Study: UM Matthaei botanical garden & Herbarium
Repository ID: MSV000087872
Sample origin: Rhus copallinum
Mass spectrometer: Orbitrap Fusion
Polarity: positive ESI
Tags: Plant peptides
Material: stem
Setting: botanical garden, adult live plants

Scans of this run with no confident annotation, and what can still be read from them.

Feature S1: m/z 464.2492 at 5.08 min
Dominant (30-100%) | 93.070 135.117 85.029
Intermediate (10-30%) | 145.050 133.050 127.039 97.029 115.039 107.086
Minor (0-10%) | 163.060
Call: Tentatively CC1(C)C2C=C(COC3OC(COC4OCC(O)(CO)C4O)C(O)C(O)C3O)CC1C2 or a related isomer (C21H34O10, [M+NH4]+).
Fragment ions: 85.029 C4H5O2+; 93.070 C7H9+; 97.029 C5H5O2+; 107.086 C8H11+; 115.039 C5H7O3+; 127.039 C6H7O3+; 133.050 C5H9O4+; 135.117 C10H15+; 145.050 C6H9O4+; 163.060 C6H11O5+
Chance of each structure for C21H34O10 [M+NH4]+: 0.07 CC1(C)C2CC=C(COC3OC(COC4OCC(O)(CO)C4O)C(O)C(O)C3O)C1C2; 0.06 CC1(C)C2CC=C(COC3OC(COC4OC(CO)C(O)C4O)C(O)C(O)C3O)C1C2; 0.06 CC1(C)C2C=C(COC3OC(COC4OCC(O)(CO)C4O)C(O)C(O)C3O)CC1C2; 0.05 CC1(C)C2CC=C(COC3OC(COC4OCC(O)C(O)C4O)C(O)C(O)C3O)C1C2; 0.76 not listed

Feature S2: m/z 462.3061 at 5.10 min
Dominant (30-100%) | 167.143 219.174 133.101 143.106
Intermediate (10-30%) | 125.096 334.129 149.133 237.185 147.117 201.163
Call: Likely formula C23H40O8 ([M+NH4]+, ion C23H44NO8+).
Fragment ions: 125.096 C8H13O+; 133.101 C10H13+; 143.106 C8H15O2+; 147.117 C11H15+; 149.133 C11H17+; 167.143 C11H19O+; 201.163 C15H21+; 219.174 C15H23O+; 237.185 C15H25O2+

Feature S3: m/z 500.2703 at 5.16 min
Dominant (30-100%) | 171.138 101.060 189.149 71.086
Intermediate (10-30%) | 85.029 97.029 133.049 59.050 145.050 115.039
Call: Likely formula C21H38O12 ([M+NH4]+, ion C21H42NO12+).
Fragment ions: 59.050 C3H7O+; 71.086 C5H11+; 85.029 C4H5O2+; 97.029 C5H5O2+; 101.060 C5H9O2+; 115.039 C5H7O3+; 133.049 C5H9O4+; 145.050 C6H9O4+; 171.138 C10H19O2+; 189.149 C10H21O3+
Chance of each structure for C21H38O12 [M+NH4]+: 0.36 COC(=O)CCCCCCCCOC1OC(CO)C(O)C(O)C1OC1OCC(O)C(O)C1O; 0.09 COC(=O)CCCCCCCCOC1OC(CO)C(O)C(O)C1(O)C1OCC(O)C(O)C1O; 0.07 COC(=O)CCCCCCCCOC1OC(CO)C(O)C(O)C1OC1OC(CO)C(O)C1O; 0.48 not listed

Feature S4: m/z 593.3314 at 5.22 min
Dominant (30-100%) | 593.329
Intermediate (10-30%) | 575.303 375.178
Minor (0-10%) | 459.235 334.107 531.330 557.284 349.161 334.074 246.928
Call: Tentative composition C30H50NaO10+. This scan alone may not settle the call.

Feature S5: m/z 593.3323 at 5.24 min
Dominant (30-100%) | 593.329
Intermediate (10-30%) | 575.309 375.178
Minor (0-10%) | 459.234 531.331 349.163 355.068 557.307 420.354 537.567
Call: Tentative composition C30H50NaO10+. This scan alone may not settle the call.
Fragment ions: 349.163 C17H26NaO6+; 375.178 C19H28NaO6+; 459.234 C24H36NaO7+; 531.331 C29H48NaO7+ (loss of CH2O3); 593.329 precursor

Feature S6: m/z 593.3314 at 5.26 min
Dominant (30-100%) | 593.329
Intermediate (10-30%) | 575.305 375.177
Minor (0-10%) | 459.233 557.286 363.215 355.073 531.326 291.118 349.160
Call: Tentative composition C30H50NaO10+. This scan alone may not settle the call.

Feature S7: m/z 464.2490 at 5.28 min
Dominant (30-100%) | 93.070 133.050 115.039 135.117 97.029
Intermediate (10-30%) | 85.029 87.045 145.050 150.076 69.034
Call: Tentatively CC1(C)C2C=C(COC3OC(COC4OCC(O)(CO)C4O)C(O)C(O)C3O)CC1C2 or a related isomer (C21H34O10, [M+NH4]+).
Fragment ions: 69.034 C4H5O+; 85.029 C4H5O2+; 87.045 C4H7O2+; 93.070 C7H9+; 97.029 C5H5O2+; 115.039 C5H7O3+; 133.050 C5H9O4+; 135.117 C10H15+; 145.050 C6H9O4+; 150.076 C5H12NO4+
Chance of each structure for C21H34O10 [M+NH4]+: 0.07 CC1(C)C2CC=C(COC3OC(COC4OCC(O)(CO)C4O)C(O)C(O)C3O)C1C2; 0.06 CC1(C)C2CC=C(COC3OC(COC4OC(CO)C(O)C4O)C(O)C(O)C3O)C1C2; 0.06 CC1(C)C2C=C(COC3OC(COC4OCC(O)(CO)C4O)C(O)C(O)C3O)CC1C2; 0.05 CC1(C)C2CC=C(COC3OC(COC4OCC(O)C(O)C4O)C(O)C(O)C3O)C1C2; 0.76 not listed

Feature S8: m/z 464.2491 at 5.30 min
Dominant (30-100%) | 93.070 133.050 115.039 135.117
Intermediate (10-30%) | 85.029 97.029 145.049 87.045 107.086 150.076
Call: Tentatively CC1(C)C2C=C(COC3OC(COC4OCC(O)(CO)C4O)C(O)C(O)C3O)CC1C2 or a related isomer (C21H34O10, [M+NH4]+).
Fragment ions: 85.029 C4H5O2+; 87.045 C4H7O2+; 93.070 C7H9+; 97.029 C5H5O2+; 107.086 C8H11+; 115.039 C5H7O3+; 133.050 C5H9O4+; 135.117 C10H15+; 145.049 C6H9O4+; 150.076 C5H12NO4+
Chance of each structure for C21H34O10 [M+NH4]+: 0.07 CC1(C)C2CC=C(COC3OC(COC4OCC(O)(CO)C4O)C(O)C(O)C3O)C1C2; 0.06 CC1(C)C2CC=C(COC3OC(COC4OC(CO)C(O)C4O)C(O)C(O)C3O)C1C2; 0.06 CC1(C)C2C=C(COC3OC(COC4OCC(O)(CO)C4O)C(O)C(O)C3O)CC1C2; 0.05 CC1(C)C2CC=C(COC3OC(COC4OCC(O)C(O)C4O)C(O)C(O)C3O)C1C2; 0.76 not listed

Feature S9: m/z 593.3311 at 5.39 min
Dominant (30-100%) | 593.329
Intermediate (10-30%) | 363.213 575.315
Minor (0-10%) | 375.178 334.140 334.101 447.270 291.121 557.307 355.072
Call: Tentative composition C30H50NaO10+. This scan alone may not settle the call.
Fragment ions: 291.121 C14H20NaO5+; 334.140 C16H23NaO6+•; 363.213 C19H32NaO5+; 375.178 C19H28NaO6+; 447.270 C24H40NaO6+; 593.329 precursor

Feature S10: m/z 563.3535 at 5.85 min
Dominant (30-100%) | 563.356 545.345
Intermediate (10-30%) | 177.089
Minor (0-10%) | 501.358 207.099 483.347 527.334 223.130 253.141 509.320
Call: Precursor loses H2O to 545.345, 2 H2O to 527.334. No formula scored well. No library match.

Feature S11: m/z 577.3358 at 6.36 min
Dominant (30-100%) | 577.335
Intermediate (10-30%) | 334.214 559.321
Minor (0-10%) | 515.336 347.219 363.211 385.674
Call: The ion is C32H49O9+. This scan alone may not settle the call.

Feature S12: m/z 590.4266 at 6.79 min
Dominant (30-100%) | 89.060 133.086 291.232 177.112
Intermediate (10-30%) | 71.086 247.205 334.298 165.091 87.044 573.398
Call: Tentatively CCCCCCCCCc1ccc(OCCOCCOCCOCCOCCOCCOCCOCCO)cc1 or a related isomer (C31H56O9, [M+NH4]+).
Fragment ions: 71.086 C5H11+; 87.044 C4H7O2+; 165.091 C10H13O2+; 247.205 C17H27O+; 291.232 C19H31O2+; 573.398 C31H57O9+ (loss of NH3)
Chance of each structure for C31H56O9 [M+NH4]+: 0.42 CCCCCCCCCc1ccc(OCCOCCOCCOCCOCCOCCOCCOCCO)cc1; 0.07 CCCCCCC(C)(C)c1ccc(OCCOCCOCCOCCOCCOCCOCCOCCO)cc1; 0.03 CCC(C)CCC(CC)c1ccc(OCCOCCOCCOCCOCCOCCOCCOCCO)cc1; 0.48 not listed

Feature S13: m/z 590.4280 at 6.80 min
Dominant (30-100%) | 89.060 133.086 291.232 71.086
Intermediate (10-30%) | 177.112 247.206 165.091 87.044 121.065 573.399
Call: Tentatively CCCCCCCCCc1ccc(OCCOCCOCCOCCOCCOCCOCCOCCO)cc1 or a related isomer (C31H56O9, [M+NH4]+).
Fragment ions: 71.086 C5H11+; 87.044 C4H7O2+; 121.065 C8H9O+; 165.091 C10H13O2+; 247.206 C17H27O+; 291.232 C19H31O2+; 573.399 C31H57O9+ (loss of NH3)
Chance of each structure for C31H56O9 [M+NH4]+: 0.42 CCCCCCCCCc1ccc(OCCOCCOCCOCCOCCOCCOCCOCCO)cc1; 0.07 CCCCCCC(C)(C)c1ccc(OCCOCCOCCOCCOCCOCCOCCOCCO)cc1; 0.03 CCC(C)CCC(CC)c1ccc(OCCOCCOCCOCCOCCOCCOCCOCCO)cc1; 0.48 not listed

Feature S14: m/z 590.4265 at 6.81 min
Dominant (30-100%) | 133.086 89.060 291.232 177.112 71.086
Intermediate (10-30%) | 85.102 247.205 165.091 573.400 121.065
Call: Tentatively CCCCCCCCCc1ccc(OCCOCCOCCOCCOCCOCCOCCOCCO)cc1 or a related isomer (C31H56O9, [M+NH4]+).
Fragment ions: 71.086 C5H11+; 85.102 C6H13+; 121.065 C8H9O+; 165.091 C10H13O2+; 247.205 C17H27O+; 291.232 C19H31O2+; 573.400 C31H57O9+ (loss of NH3)
Chance of each structure for C31H56O9 [M+NH4]+: 0.30 CCCCCCCCCc1ccc(OCCOCCOCCOCCOCCOCCOCCOCCO)cc1; 0.20 CCCCCCC(C)(C)c1ccc(OCCOCCOCCOCCOCCOCCOCCOCCO)cc1; 0.50 not listed

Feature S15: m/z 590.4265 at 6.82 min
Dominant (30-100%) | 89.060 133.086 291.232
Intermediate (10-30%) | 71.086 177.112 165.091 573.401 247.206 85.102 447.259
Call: Tentatively CCCCCCCCCc1ccc(OCCOCCOCCOCCOCCOCCOCCOCCO)cc1 or a related isomer (C31H56O9, [M+NH4]+).
Fragment ions: 71.086 C5H11+; 85.102 C6H13+; 165.091 C10H13O2+; 247.206 C17H27O+; 291.232 C19H31O2+; 447.259 C22H39O9+; 573.401 C31H57O9+ (loss of NH3)
Chance of each structure for C31H56O9 [M+NH4]+: 0.42 CCCCCCCCCc1ccc(OCCOCCOCCOCCOCCOCCOCCOCCO)cc1; 0.07 CCCCCCC(C)(C)c1ccc(OCCOCCOCCOCCOCCOCCOCCOCCO)cc1; 0.03 CCC(C)CCC(CC)c1ccc(OCCOCCOCCOCCOCCOCCOCCOCCO)cc1; 0.48 not listed

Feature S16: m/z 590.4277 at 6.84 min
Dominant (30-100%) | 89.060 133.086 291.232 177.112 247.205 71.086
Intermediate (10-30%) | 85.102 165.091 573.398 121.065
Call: Tentatively CCCCCCCCCc1ccc(OCCOCCOCCOCCOCCOCCOCCOCCO)cc1 or a related isomer (C31H56O9, [M+NH4]+).
Fragment ions: 71.086 C5H11+; 85.102 C6H13+; 121.065 C8H9O+; 165.091 C10H13O2+; 247.205 C17H27O+; 291.232 C19H31O2+; 573.398 C31H57O9+ (loss of NH3)
Chance of each structure for C31H56O9 [M+NH4]+: 0.30 CCCCCCCCCc1ccc(OCCOCCOCCOCCOCCOCCOCCOCCO)cc1; 0.20 CCCCCCC(C)(C)c1ccc(OCCOCCOCCOCCOCCOCCOCCOCCO)cc1; 0.50 not listed

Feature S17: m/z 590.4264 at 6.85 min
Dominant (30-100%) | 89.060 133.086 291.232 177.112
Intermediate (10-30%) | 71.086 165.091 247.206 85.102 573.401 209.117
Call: Tentatively CCCCCCCCCc1ccc(OCCOCCOCCOCCOCCOCCOCCOCCO)cc1 or a related isomer (C31H56O9, [M+NH4]+). Likely class: Phenol ethers.
Fragment ions: 71.086 C5H11+; 85.102 C6H13+; 165.091 C10H13O2+; 209.117 C12H17O3+; 247.206 C17H27O+; 291.232 C19H31O2+; 573.401 C31H57O9+ (loss of NH3)
Chance of each structure for C31H56O9 [M+NH4]+: 0.42 CCCCCCCCCc1ccc(OCCOCCOCCOCCOCCOCCOCCOCCO)cc1; 0.07 CCCCCCC(C)(C)c1ccc(OCCOCCOCCOCCOCCOCCOCCOCCO)cc1; 0.03 CCC(C)CCC(CC)c1ccc(OCCOCCOCCOCCOCCOCCOCCOCCO)cc1; 0.48 not listed

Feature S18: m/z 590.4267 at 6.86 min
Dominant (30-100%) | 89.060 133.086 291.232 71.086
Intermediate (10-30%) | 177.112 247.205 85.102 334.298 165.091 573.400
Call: Tentatively CCCCCCCCCc1ccc(OCCOCCOCCOCCOCCOCCOCCOCCO)cc1 or a related isomer (C31H56O9, [M+NH4]+). Likely class: Phenol ethers.
Fragment ions: 71.086 C5H11+; 85.102 C6H13+; 165.091 C10H13O2+; 247.205 C17H27O+; 291.232 C19H31O2+; 573.400 C31H57O9+ (loss of NH3)
Chance of each structure for C31H56O9 [M+NH4]+: 0.42 CCCCCCCCCc1ccc(OCCOCCOCCOCCOCCOCCOCCOCCO)cc1; 0.07 CCCCCCC(C)(C)c1ccc(OCCOCCOCCOCCOCCOCCOCCOCCO)cc1; 0.03 CCC(C)CCC(CC)c1ccc(OCCOCCOCCOCCOCCOCCOCCOCCO)cc1; 0.48 not listed

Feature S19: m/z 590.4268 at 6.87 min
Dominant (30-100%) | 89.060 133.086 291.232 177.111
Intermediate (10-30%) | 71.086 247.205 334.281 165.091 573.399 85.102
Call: Tentatively CCCCCCCCCc1ccc(OCCOCCOCCOCCOCCOCCOCCOCCO)cc1 or a related isomer (C31H56O9, [M+NH4]+).
Fragment ions: 71.086 C5H11+; 85.102 C6H13+; 165.091 C10H13O2+; 247.205 C17H27O+; 291.232 C19H31O2+; 573.399 C31H57O9+ (loss of NH3)
Chance of each structure for C31H56O9 [M+NH4]+: 0.30 CCCCCCCCCc1ccc(OCCOCCOCCOCCOCCOCCOCCOCCO)cc1; 0.20 CCCCCCC(C)(C)c1ccc(OCCOCCOCCOCCOCCOCCOCCOCCO)cc1; 0.50 not listed

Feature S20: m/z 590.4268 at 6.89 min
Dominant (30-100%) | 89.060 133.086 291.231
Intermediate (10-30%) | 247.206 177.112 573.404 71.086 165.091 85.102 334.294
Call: Tentatively CCCCCCCCCc1ccc(OCCOCCOCCOCCOCCOCCOCCOCCO)cc1 or a related isomer (C31H56O9, [M+NH4]+).
Fragment ions: 71.086 C5H11+; 85.102 C6H13+; 165.091 C10H13O2+; 247.206 C17H27O+; 291.231 C19H31O2+; 334.294 C18H40NO4+
Chance of each structure for C31H56O9 [M+NH4]+: 0.42 CCCCCCCCCc1ccc(OCCOCCOCCOCCOCCOCCOCCOCCO)cc1; 0.07 CCCCCCC(C)(C)c1ccc(OCCOCCOCCOCCOCCOCCOCCOCCO)cc1; 0.03 CCC(C)CCC(CC)c1ccc(OCCOCCOCCOCCOCCOCCOCCOCCO)cc1; 0.48 not listed

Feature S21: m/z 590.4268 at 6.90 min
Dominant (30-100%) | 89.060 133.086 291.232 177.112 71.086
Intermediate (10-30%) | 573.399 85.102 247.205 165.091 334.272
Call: Tentatively CCCCCCCCCc1ccc(OCCOCCOCCOCCOCCOCCOCCOCCO)cc1 or a related isomer (C31H56O9, [M+NH4]+).
Fragment ions: 71.086 C5H11+; 85.102 C6H13+; 165.091 C10H13O2+; 247.205 C17H27O+; 291.232 C19H31O2+; 573.399 C31H57O9+ (loss of NH3)
Chance of each structure for C31H56O9 [M+NH4]+: 0.30 CCCCCCCCCc1ccc(OCCOCCOCCOCCOCCOCCOCCOCCO)cc1; 0.20 CCCCCCC(C)(C)c1ccc(OCCOCCOCCOCCOCCOCCOCCOCCO)cc1; 0.50 not listed

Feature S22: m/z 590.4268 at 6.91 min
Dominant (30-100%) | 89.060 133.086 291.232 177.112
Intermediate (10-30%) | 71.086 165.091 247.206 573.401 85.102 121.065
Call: Tentatively CCCCCCCCCc1ccc(OCCOCCOCCOCCOCCOCCOCCOCCO)cc1 or a related isomer (C31H56O9, [M+NH4]+).
Fragment ions: 71.086 C5H11+; 85.102 C6H13+; 121.065 C8H9O+; 165.091 C10H13O2+; 247.206 C17H27O+; 291.232 C19H31O2+; 573.401 C31H57O9+ (loss of NH3)
Chance of each structure for C31H56O9 [M+NH4]+: 0.30 CCCCCCCCCc1ccc(OCCOCCOCCOCCOCCOCCOCCOCCO)cc1; 0.20 CCCCCCC(C)(C)c1ccc(OCCOCCOCCOCCOCCOCCOCCOCCO)cc1; 0.50 not listed

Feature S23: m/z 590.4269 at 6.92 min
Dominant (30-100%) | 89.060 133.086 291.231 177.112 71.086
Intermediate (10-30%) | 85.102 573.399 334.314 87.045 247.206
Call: Tentatively CCCCCCCCCc1ccc(OCCOCCOCCOCCOCCOCCOCCOCCO)cc1 or a related isomer (C31H56O9, [M+NH4]+).
Fragment ions: 71.086 C5H11+; 85.102 C6H13+; 87.045 C4H7O2+; 247.206 C17H27O+; 291.231 C19H31O2+; 573.399 C31H57O9+ (loss of NH3)
Chance of each structure for C31H56O9 [M+NH4]+: 0.42 CCCCCCCCCc1ccc(OCCOCCOCCOCCOCCOCCOCCOCCO)cc1; 0.07 CCCCCCC(C)(C)c1ccc(OCCOCCOCCOCCOCCOCCOCCOCCO)cc1; 0.03 CCC(C)CCC(CC)c1ccc(OCCOCCOCCOCCOCCOCCOCCOCCO)cc1; 0.48 not listed

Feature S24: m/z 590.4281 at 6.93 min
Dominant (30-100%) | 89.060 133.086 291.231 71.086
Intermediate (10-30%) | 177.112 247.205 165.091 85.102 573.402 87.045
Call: Tentatively CCCCCCCCCc1ccc(OCCOCCOCCOCCOCCOCCOCCOCCO)cc1 or a related isomer (C31H56O9, [M+NH4]+).
Fragment ions: 71.086 C5H11+; 85.102 C6H13+; 87.045 C4H7O2+; 165.091 C10H13O2+; 247.205 C17H27O+; 291.231 C19H31O2+; 573.402 C31H57O9+ (loss of NH3)
Chance of each structure for C31H56O9 [M+NH4]+: 0.42 CCCCCCCCCc1ccc(OCCOCCOCCOCCOCCOCCOCCOCCO)cc1; 0.07 CCCCCCC(C)(C)c1ccc(OCCOCCOCCOCCOCCOCCOCCOCCO)cc1; 0.03 CCC(C)CCC(CC)c1ccc(OCCOCCOCCOCCOCCOCCOCCOCCO)cc1; 0.48 not listed

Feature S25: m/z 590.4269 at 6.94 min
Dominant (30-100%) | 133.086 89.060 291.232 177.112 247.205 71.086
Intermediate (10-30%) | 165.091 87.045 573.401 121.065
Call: Tentatively CCCCCCCCCc1ccc(OCCOCCOCCOCCOCCOCCOCCOCCO)cc1 or a related isomer (C31H56O9, [M+NH4]+). Likely class: Phenol ethers.
Fragment ions: 71.086 C5H11+; 87.045 C4H7O2+; 121.065 C8H9O+; 165.091 C10H13O2+; 247.205 C17H27O+; 291.232 C19H31O2+; 573.401 C31H57O9+ (loss of NH3)
Chance of each structure for C31H56O9 [M+NH4]+: 0.30 CCCCCCCCCc1ccc(OCCOCCOCCOCCOCCOCCOCCOCCO)cc1; 0.20 CCCCCCC(C)(C)c1ccc(OCCOCCOCCOCCOCCOCCOCCOCCO)cc1; 0.50 not listed

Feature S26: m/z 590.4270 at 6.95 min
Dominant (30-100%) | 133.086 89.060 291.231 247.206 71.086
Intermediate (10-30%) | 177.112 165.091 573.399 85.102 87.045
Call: Tentatively CCCCCCCCCc1ccc(OCCOCCOCCOCCOCCOCCOCCOCCO)cc1 or a related isomer (C31H56O9, [M+NH4]+).
Fragment ions: 71.086 C5H11+; 85.102 C6H13+; 87.045 C4H7O2+; 165.091 C10H13O2+; 247.206 C17H27O+; 291.231 C19H31O2+; 573.399 C31H57O9+ (loss of NH3)
Chance of each structure for C31H56O9 [M+NH4]+: 0.42 CCCCCCCCCc1ccc(OCCOCCOCCOCCOCCOCCOCCOCCO)cc1; 0.07 CCCCCCC(C)(C)c1ccc(OCCOCCOCCOCCOCCOCCOCCOCCO)cc1; 0.03 CCC(C)CCC(CC)c1ccc(OCCOCCOCCOCCOCCOCCOCCOCCO)cc1; 0.48 not listed

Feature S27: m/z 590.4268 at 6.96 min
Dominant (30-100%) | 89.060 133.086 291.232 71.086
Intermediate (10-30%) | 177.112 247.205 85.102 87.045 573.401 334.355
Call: Tentatively CCCCCCCCCc1ccc(OCCOCCOCCOCCOCCOCCOCCOCCO)cc1 or a related isomer (C31H56O9, [M+NH4]+).
Fragment ions: 71.086 C5H11+; 85.102 C6H13+; 87.045 C4H7O2+; 247.205 C17H27O+; 291.232 C19H31O2+; 573.401 C31H57O9+ (loss of NH3)
Chance of each structure for C31H56O9 [M+NH4]+: 0.30 CCCCCCCCCc1ccc(OCCOCCOCCOCCOCCOCCOCCOCCO)cc1; 0.20 CCCCCCC(C)(C)c1ccc(OCCOCCOCCOCCOCCOCCOCCOCCO)cc1; 0.50 not listed

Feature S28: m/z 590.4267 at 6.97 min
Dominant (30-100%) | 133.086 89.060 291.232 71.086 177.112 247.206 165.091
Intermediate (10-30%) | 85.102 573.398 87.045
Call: Tentatively CCCCCCCCCc1ccc(OCCOCCOCCOCCOCCOCCOCCOCCO)cc1 or a related isomer (C31H56O9, [M+NH4]+).
Fragment ions: 71.086 C5H11+; 85.102 C6H13+; 87.045 C4H7O2+; 165.091 C10H13O2+; 247.206 C17H27O+; 291.232 C19H31O2+; 573.398 C31H57O9+ (loss of NH3)
Chance of each structure for C31H56O9 [M+NH4]+: 0.42 CCCCCCCCCc1ccc(OCCOCCOCCOCCOCCOCCOCCOCCO)cc1; 0.07 CCCCCCC(C)(C)c1ccc(OCCOCCOCCOCCOCCOCCOCCOCCO)cc1; 0.03 CCC(C)CCC(CC)c1ccc(OCCOCCOCCOCCOCCOCCOCCOCCO)cc1; 0.48 not listed

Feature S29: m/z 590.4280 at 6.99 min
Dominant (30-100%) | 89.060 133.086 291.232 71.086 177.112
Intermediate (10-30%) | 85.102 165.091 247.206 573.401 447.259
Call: Tentatively CCCCCCCCCc1ccc(OCCOCCOCCOCCOCCOCCOCCOCCO)cc1 or a related isomer (C31H56O9, [M+NH4]+).
Fragment ions: 71.086 C5H11+; 85.102 C6H13+; 165.091 C10H13O2+; 247.206 C17H27O+; 291.232 C19H31O2+; 447.259 C22H39O9+; 573.401 C31H57O9+ (loss of NH3)
Chance of each structure for C31H56O9 [M+NH4]+: 0.42 CCCCCCCCCc1ccc(OCCOCCOCCOCCOCCOCCOCCOCCO)cc1; 0.07 CCCCCCC(C)(C)c1ccc(OCCOCCOCCOCCOCCOCCOCCOCCO)cc1; 0.03 CCC(C)CCC(CC)c1ccc(OCCOCCOCCOCCOCCOCCOCCOCCO)cc1; 0.48 not listed

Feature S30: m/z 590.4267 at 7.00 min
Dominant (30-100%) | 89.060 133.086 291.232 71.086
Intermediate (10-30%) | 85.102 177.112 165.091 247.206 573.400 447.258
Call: Tentatively CCCCCCCCCc1ccc(OCCOCCOCCOCCOCCOCCOCCOCCO)cc1 or a related isomer (C31H56O9, [M+NH4]+).
Fragment ions: 71.086 C5H11+; 85.102 C6H13+; 165.091 C10H13O2+; 247.206 C17H27O+; 291.232 C19H31O2+; 447.258 C22H39O9+; 573.400 C31H57O9+ (loss of NH3)
Chance of each structure for C31H56O9 [M+NH4]+: 0.42 CCCCCCCCCc1ccc(OCCOCCOCCOCCOCCOCCOCCOCCO)cc1; 0.07 CCCCCCC(C)(C)c1ccc(OCCOCCOCCOCCOCCOCCOCCOCCO)cc1; 0.03 CCC(C)CCC(CC)c1ccc(OCCOCCOCCOCCOCCOCCOCCOCCO)cc1; 0.48 not listed

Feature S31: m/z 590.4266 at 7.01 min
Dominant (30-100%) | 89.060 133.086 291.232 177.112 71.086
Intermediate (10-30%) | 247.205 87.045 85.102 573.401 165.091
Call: Tentatively CCCCCCCCCc1ccc(OCCOCCOCCOCCOCCOCCOCCOCCO)cc1 or a related isomer (C31H56O9, [M+NH4]+).
Fragment ions: 71.086 C5H11+; 85.102 C6H13+; 87.045 C4H7O2+; 165.091 C10H13O2+; 247.205 C17H27O+; 291.232 C19H31O2+; 573.401 C31H57O9+ (loss of NH3)
Chance of each structure for C31H56O9 [M+NH4]+: 0.30 CCCCCCCCCc1ccc(OCCOCCOCCOCCOCCOCCOCCOCCO)cc1; 0.20 CCCCCCC(C)(C)c1ccc(OCCOCCOCCOCCOCCOCCOCCOCCO)cc1; 0.50 not listed

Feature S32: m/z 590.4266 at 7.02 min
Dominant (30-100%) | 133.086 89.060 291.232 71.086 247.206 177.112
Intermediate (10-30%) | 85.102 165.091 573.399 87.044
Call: Tentatively CCCCCCCCCc1ccc(OCCOCCOCCOCCOCCOCCOCCOCCO)cc1 or a related isomer (C31H56O9, [M+NH4]+). Likely class: Phenol ethers.
Fragment ions: 71.086 C5H11+; 85.102 C6H13+; 87.044 C4H7O2+; 165.091 C10H13O2+; 247.206 C17H27O+; 291.232 C19H31O2+; 573.399 C31H57O9+ (loss of NH3)
Chance of each structure for C31H56O9 [M+NH4]+: 0.42 CCCCCCCCCc1ccc(OCCOCCOCCOCCOCCOCCOCCOCCO)cc1; 0.07 CCCCCCC(C)(C)c1ccc(OCCOCCOCCOCCOCCOCCOCCOCCO)cc1; 0.03 CCC(C)CCC(CC)c1ccc(OCCOCCOCCOCCOCCOCCOCCOCCO)cc1; 0.48 not listed

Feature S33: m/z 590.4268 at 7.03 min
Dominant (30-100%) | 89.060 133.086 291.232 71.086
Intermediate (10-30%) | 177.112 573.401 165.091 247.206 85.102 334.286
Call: Tentatively CCCCCCCCCc1ccc(OCCOCCOCCOCCOCCOCCOCCOCCO)cc1 or a related isomer (C31H56O9, [M+NH4]+).
Fragment ions: 71.086 C5H11+; 85.102 C6H13+; 165.091 C10H13O2+; 247.206 C17H27O+; 291.232 C19H31O2+; 334.286 C22H38O2+•; 573.401 C31H57O9+ (loss of NH3)
Chance of each structure for C31H56O9 [M+NH4]+: 0.30 CCCCCCCCCc1ccc(OCCOCCOCCOCCOCCOCCOCCOCCO)cc1; 0.20 CCCCCCC(C)(C)c1ccc(OCCOCCOCCOCCOCCOCCOCCOCCO)cc1; 0.50 not listed

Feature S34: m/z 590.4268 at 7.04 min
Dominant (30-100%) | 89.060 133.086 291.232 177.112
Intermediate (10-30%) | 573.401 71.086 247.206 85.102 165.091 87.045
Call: Tentatively CCCCCCCCCc1ccc(OCCOCCOCCOCCOCCOCCOCCOCCO)cc1 or a related isomer (C31H56O9, [M+NH4]+).
Fragment ions: 71.086 C5H11+; 85.102 C6H13+; 87.045 C4H7O2+; 165.091 C10H13O2+; 247.206 C17H27O+; 291.232 C19H31O2+; 573.401 C31H57O9+ (loss of NH3)
Chance of each structure for C31H56O9 [M+NH4]+: 0.42 CCCCCCCCCc1ccc(OCCOCCOCCOCCOCCOCCOCCOCCO)cc1; 0.07 CCCCCCC(C)(C)c1ccc(OCCOCCOCCOCCOCCOCCOCCOCCO)cc1; 0.03 CCC(C)CCC(CC)c1ccc(OCCOCCOCCOCCOCCOCCOCCOCCO)cc1; 0.48 not listed
